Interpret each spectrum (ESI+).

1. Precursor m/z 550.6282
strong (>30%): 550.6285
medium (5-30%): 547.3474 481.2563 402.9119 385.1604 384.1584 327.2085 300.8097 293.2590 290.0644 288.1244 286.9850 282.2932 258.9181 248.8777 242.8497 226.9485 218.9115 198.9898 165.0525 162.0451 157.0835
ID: Best ion formula, uncertain: C38H80N+. Much of the strong signal is not assigned to this ion. Retention 11.4 min.

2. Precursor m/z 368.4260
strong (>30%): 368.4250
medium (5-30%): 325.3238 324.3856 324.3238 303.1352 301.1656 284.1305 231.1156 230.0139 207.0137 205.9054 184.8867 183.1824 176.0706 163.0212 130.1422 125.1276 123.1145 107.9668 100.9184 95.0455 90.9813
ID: Best ion formula, uncertain: C25H54N+. A better scan would help confirm this. Retention 11.5 min.

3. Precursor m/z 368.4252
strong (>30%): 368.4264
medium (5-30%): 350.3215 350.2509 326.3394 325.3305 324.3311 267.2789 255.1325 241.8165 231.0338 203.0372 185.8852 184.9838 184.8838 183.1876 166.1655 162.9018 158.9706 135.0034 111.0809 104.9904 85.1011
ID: Best ion formula, uncertain: C25H54N+. A better scan would help confirm this. Much of the strong signal is not assigned to this ion. Retention 12.0 min.

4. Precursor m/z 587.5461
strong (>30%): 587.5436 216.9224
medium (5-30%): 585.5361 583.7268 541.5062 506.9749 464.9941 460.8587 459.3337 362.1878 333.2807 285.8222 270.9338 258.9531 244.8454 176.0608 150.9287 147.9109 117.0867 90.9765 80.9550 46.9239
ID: Reads as inorganic or metal-containing ion. Estimated probability 0.65. Retention 12.1 min.

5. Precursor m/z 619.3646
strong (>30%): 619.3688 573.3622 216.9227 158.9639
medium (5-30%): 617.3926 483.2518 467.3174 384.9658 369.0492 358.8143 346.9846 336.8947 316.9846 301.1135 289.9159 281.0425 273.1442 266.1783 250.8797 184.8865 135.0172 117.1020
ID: Losses from the precursor: CH2O2 to 573.3622. Retention 12.4 min.

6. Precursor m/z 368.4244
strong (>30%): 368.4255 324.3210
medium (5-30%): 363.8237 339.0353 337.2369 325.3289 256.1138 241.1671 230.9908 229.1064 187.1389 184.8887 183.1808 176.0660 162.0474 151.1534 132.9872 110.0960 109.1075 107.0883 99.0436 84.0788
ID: Best ion formula, uncertain: C25H54N+. Much of the strong signal is not assigned to this ion. Retention 12.5 min.

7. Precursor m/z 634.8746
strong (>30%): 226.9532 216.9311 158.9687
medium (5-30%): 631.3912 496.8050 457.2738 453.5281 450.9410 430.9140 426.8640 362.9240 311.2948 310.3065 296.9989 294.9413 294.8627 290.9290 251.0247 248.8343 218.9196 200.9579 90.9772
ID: Reads as inorganic or metal-containing ion. Estimated probability 0.65. Retention 13.2 min.

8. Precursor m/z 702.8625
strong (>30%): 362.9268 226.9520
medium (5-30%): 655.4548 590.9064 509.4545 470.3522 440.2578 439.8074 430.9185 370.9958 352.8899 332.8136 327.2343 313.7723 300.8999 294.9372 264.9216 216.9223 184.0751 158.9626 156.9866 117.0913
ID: Reads as salt cluster ion (C10H6O16F6Na9+). A better scan would help confirm this. Estimated probability 0.89. Retention 13.2 min.

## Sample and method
Acquired on: maXis
Study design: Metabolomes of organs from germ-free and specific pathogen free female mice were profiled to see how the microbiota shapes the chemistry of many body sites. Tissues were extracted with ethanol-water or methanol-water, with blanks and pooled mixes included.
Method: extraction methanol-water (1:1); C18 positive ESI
Run type: blank
Dataset: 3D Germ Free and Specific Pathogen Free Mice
